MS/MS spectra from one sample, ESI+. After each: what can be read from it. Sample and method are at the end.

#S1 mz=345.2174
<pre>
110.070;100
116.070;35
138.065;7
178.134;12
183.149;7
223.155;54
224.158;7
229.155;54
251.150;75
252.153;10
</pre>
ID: Probably not a sample metabolite as such: magnesium adduct ion, MgC13H34N2O5Na+. RT = 5.6 min

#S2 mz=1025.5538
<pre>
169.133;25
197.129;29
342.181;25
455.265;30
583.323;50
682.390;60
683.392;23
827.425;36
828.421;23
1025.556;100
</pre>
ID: Best ion formula, uncertain: C50H77N10O13+. RT = 5.9 min.
Peaks:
- 169.133: C9H17N2O+
- 197.129: C10H17N2O2+
- 1025.556: C50H77N10O13+ (precursor)

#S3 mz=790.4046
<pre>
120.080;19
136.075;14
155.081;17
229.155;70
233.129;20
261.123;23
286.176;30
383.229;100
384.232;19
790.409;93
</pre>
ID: Likely CCC(C)C(NC(=O)C1CCCN1C(=O)CNC(=O)C1CCCN1C(=O)C(Cc1ccccc1)NC(=O)C1CCCN1C(=O)C(N)Cc1ccc(O)cc1)C(=O)O or a close isomer (C41H55N7O9, [M+H]+). RT = 5.9 min.
Possible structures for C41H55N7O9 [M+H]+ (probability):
- CCC(C)C(NC(=O)C1CCCN1C(=O)CNC(=O)C1CCCN1C(=O)C(Cc1ccccc1)NC(=O)C1CCCN1C(=O)C(N)Cc1ccc(O)cc1)C(=O)O, p=0.72
- not listed, p=0.28
Peaks:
- 136.075: C8H10NO+
- 155.081: C7H11N2O2+
- 790.409: C41H56N7O9+ (precursor)

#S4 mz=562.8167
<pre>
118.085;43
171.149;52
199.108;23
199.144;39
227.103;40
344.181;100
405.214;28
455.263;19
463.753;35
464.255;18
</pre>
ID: Low-mass fragments fit 118.085 C5H12NO2+. RT = 6.1 min

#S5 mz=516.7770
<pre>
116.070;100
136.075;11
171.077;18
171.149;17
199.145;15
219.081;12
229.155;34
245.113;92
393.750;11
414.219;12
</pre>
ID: Low-mass fragments fit 116.070 C5H10NO2+. RT = 6.4 min

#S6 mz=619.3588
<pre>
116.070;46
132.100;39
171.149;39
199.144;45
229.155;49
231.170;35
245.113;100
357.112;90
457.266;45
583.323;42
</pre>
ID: Low-mass fragments fit 116.070 C5H10NO2+. RT = 6.6 min

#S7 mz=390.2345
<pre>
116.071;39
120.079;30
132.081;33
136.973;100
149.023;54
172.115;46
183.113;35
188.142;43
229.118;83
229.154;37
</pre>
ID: Best ion formula, uncertain: C21H32N3O4+. This scan alone may not settle the call. RT = 6.6 min.
Peaks:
- 116.071: C5H10NO2+
- 132.081: C9H10N+
- 149.023: C8H5O3+
- 183.113: C9H15N2O2+
- 188.142: C13H18N+

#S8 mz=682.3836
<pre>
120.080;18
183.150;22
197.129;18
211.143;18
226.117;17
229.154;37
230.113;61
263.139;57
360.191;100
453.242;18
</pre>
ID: Unknown. RT = 6.7 min

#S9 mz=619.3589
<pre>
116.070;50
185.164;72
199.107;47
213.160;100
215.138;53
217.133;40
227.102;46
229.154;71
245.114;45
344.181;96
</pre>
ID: Low-mass fragments fit 116.070 C5H10NO2+. RT = 6.7 min

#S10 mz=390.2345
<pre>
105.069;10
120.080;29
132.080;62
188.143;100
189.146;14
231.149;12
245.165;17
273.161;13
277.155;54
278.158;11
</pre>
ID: Best ion formula, uncertain: C21H32N3O4+. RT = 6.9 min.
Peaks:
- 105.069: C8H9+
- 132.080: C9H10N+
- 188.143: C13H18N+
- 231.149: C14H19N2O+
- 245.165: C15H21N2O+
- 273.161: C16H21N2O2+

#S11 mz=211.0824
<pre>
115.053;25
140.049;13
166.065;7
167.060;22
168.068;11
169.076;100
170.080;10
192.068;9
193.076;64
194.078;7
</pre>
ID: C13H11N2O+; most likely C13H10N2O as [M+H]+. No structure assigned. RT = 7.3 min.
Possible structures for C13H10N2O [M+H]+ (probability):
- 1-acetyl beta carboline, CC(=O)c1nccc2c1[nH]c1ccccc12, p=0.28
- not listed, p=0.72
Peaks:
- 115.053: C9H7+ (C4H4N2O lost)
- 140.049: C10H6N+ (C3H5NO lost)
- 166.065: C12H8N+ (CH3NO lost)
- 167.060: C11H7N2+ (C2H4O lost)
- 169.076: C11H9N2+ (C2H2O lost)
- 193.076: C13H9N2+ (H2O lost)

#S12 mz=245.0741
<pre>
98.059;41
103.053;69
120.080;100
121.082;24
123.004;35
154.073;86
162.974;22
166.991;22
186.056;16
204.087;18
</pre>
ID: Formula candidates: C9H13N2O6+ (score 0.11, explains 48%). RT = 8.0 min

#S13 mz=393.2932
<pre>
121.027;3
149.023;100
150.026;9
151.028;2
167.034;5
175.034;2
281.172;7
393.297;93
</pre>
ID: C22H42NaO4+; most likely C22H42O4 as [M+Na]+. No structure assigned. RT = 14.4 min

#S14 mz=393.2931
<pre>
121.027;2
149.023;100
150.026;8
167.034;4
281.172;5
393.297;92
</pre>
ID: C22H42NaO4+; most likely C22H42O4 as [M+Na]+. No structure assigned. RT = 14.4 min

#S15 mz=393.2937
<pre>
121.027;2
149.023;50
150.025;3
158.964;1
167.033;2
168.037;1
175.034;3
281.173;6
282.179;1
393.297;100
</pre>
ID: C22H42NaO4+; most likely C22H42O4 as [M+Na]+. No structure assigned. RT = 14.5 min

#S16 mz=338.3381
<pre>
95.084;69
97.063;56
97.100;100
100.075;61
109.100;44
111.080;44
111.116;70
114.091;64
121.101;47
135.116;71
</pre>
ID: Tentatively the lipid FA 22:1 amide (C22H43NO, [M+H]+). RT = 14.5 min.
Peaks:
- 95.084: C7H11+
- 97.063: C6H9O+
- 97.100: C7H13+
- 100.075: C5H10NO+
- 109.100: C8H13+
- 111.080: C7H11O+
- 111.116: C8H15+
- 114.091: C6H12NO+
- 121.101: C9H13+
- 135.116: C10H15+

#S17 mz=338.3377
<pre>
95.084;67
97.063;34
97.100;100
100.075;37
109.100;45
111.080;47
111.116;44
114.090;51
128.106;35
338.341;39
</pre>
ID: Tentatively the lipid FA 22:1 amide (C22H43NO, [M+H]+). RT = 14.5 min.
Peaks:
- 95.084: C7H11+
- 97.063: C6H9O+
- 97.100: C7H13+
- 100.075: C5H10NO+
- 109.100: C8H13+
- 111.080: C7H11O+
- 111.116: C8H15+
- 114.090: C6H12NO+
- 128.106: C7H14NO+
- 338.341: C22H44NO+ (precursor)

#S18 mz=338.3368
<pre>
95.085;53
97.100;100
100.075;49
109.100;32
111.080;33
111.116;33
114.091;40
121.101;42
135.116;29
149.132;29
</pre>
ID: Tentatively the lipid FA 22:1 amide (C22H43NO, [M+H]+). RT = 14.6 min.
Peaks:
- 95.085: C7H11+
- 97.100: C7H13+
- 100.075: C5H10NO+
- 109.100: C8H13+
- 111.080: C7H11O+
- 111.116: C8H15+
- 114.091: C6H12NO+
- 121.101: C9H13+
- 135.116: C10H15+
- 149.132: C11H17+

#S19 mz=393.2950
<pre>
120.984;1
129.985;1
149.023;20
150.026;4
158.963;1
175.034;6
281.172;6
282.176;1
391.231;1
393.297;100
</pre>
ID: Best ion formula, uncertain: C24H41O4+. This scan alone may not settle the call. RT = 14.7 min.
Peaks:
- 149.023: C8H5O3+
- 281.172: C16H25O4+
- 393.297: C24H41O4+ (precursor)

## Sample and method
Species: Photorhabdus or Xenorhabdus
Acquired on: impact
Preparation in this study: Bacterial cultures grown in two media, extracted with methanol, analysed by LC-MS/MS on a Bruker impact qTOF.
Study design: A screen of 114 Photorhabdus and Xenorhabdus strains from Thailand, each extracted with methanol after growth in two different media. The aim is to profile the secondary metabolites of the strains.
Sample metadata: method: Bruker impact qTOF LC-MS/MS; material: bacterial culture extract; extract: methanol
Dataset: PhotoXeno Thai screen
